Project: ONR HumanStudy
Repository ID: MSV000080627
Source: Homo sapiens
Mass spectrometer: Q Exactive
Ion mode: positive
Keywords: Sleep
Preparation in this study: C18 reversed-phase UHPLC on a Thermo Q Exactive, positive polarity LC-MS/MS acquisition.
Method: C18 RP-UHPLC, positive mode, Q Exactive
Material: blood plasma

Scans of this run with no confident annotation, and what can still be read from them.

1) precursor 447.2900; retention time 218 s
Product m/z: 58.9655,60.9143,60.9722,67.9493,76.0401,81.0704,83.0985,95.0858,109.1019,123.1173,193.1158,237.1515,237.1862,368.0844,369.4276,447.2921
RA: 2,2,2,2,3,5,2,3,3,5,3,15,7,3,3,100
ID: The ion is C21H44NaO8+. Another ion of the same compound would help confirm this.

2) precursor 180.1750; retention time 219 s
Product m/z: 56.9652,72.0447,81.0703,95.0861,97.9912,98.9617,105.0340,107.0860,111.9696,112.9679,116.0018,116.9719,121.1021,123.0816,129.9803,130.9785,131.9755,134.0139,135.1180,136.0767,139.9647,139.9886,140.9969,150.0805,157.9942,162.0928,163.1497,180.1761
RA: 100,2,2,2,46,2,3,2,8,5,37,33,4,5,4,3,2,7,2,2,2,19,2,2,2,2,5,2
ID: Best ion formula, uncertain: C12H22N+. Some main peaks are unassigned, so the spectrum may be mixed.

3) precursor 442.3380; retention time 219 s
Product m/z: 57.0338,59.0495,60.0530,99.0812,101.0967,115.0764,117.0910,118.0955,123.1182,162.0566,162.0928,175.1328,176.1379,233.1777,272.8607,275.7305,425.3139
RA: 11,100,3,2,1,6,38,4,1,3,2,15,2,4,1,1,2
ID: [M+NH4]+ of C21H44O8, probably PPG (7), CC(O)COC(C)COC(C)COC(C)COC(C)COC(C)COC(C)CO. Class: Organooxygen compounds. Estimated probability 0.86.
Chance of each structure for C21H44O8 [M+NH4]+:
- 86% PPG (7), CC(O)COC(C)COC(C)COC(C)COC(C)COC(C)COC(C)CO
- 3% CC(O)COCC(C)OCC(C)OCC(C)OCC(C)OCC(C)OCC(C)O
- 11% none of these
